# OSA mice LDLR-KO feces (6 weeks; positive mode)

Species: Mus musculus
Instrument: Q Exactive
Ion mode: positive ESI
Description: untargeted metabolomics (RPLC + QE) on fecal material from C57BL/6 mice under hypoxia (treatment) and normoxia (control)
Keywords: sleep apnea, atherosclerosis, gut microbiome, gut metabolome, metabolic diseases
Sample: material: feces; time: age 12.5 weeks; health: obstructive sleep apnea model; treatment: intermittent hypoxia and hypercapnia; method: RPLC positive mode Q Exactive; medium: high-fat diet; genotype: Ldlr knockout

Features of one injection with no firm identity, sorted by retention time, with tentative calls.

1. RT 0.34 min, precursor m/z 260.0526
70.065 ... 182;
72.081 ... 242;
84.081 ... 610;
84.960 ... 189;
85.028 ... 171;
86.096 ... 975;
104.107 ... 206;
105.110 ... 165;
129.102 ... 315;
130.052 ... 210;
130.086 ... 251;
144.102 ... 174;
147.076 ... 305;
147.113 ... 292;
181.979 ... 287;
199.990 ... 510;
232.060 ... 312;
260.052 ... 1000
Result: Ion formula probably C8H15KNO6+. Another ion of the same compound would help confirm this.

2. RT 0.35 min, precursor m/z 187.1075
70.065 ... 547 (C4H8N+);
72.081 ... 216 (C4H10N+);
84.044 ... 47 (C4H6NO+);
84.081 ... 99 (C5H10N+);
84.960 ... 39;
86.096 ... 64 (C5H12N+);
116.071 ... 708 (C5H10NO2+);
117.074 ... 43;
118.086 ... 35;
124.037 ... 35;
129.102 ... 50 (C6H13N2O+);
130.086 ... 51 (C6H12NO2+);
162.024 ... 38;
166.002 ... 258;
170.063 ... 32;
181.997 ... 38;
184.013 ... 1000;
187.108 ... 151 (precursor)
Result: The ion is C8H15N2O3+. (p = 1.00)

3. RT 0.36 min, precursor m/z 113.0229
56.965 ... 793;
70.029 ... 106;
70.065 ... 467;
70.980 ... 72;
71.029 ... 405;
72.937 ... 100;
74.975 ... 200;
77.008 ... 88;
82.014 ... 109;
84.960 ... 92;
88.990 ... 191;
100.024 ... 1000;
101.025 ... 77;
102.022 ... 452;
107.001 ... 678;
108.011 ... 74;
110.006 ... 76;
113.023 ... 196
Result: No confident formula. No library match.

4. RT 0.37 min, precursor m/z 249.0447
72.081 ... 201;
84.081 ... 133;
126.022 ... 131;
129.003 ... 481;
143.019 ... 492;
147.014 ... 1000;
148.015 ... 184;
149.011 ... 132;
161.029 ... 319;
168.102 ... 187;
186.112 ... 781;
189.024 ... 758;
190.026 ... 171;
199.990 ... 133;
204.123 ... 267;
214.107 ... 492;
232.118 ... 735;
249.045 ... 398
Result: Precursor loses C2H4O2 to 189.024. No confident formula. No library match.

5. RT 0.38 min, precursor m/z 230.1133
70.065 ... 1000 (C4H8N+);
72.081 ... 197 (C4H10N+);
84.081 ... 122 (C5H10N+);
84.960 ... 187;
86.096 ... 89 (C5H12N+);
88.039 ... 103 (C3H6NO2+);
116.071 ... 446 (C5H10NO2+);
133.061 ... 83 (C4H9N2O3+);
171.076 ... 218 (C7H11N2O3+);
184.013 ... 162;
188.103 ... 110 (C7H14N3O3+);
195.077 ... 146 (C9H11N2O3+);
196.061 ... 485;
199.990 ... 89;
203.071 ... 121;
207.028 ... 111;
213.085 ... 164;
216.951 ... 76
Result: Tentatively asparagylproline, NC(=O)CC(N)C(=O)N1CCCC1C(=O)O or a related isomer (C9H15N3O4, [M+H]+). Class: Carboxylic acids and derivatives. (p = 0.54).
Chance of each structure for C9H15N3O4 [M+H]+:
- asparagylproline, NC(=O)CC(N)C(=O)N1CCCC1C(=O)O (0.54)
- none of these (0.46)

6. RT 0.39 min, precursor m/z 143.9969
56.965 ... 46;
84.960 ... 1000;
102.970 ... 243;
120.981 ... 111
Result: Likely calcium adduct ion: CaC4H5N2Na+. (p = 0.80)

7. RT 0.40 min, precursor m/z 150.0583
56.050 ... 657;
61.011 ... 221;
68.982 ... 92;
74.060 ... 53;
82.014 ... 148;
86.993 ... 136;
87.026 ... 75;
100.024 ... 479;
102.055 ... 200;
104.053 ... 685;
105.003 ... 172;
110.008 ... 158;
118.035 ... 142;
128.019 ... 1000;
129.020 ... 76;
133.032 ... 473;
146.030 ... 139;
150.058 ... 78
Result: The ion is C5H12NO2S+. Much of the strong signal is not assigned to this ion.

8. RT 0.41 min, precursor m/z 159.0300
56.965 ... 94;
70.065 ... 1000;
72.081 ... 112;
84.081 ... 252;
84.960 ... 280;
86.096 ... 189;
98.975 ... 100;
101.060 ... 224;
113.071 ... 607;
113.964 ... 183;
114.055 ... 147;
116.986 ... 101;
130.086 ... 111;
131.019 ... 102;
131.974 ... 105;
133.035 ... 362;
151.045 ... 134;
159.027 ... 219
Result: No confident formula. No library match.
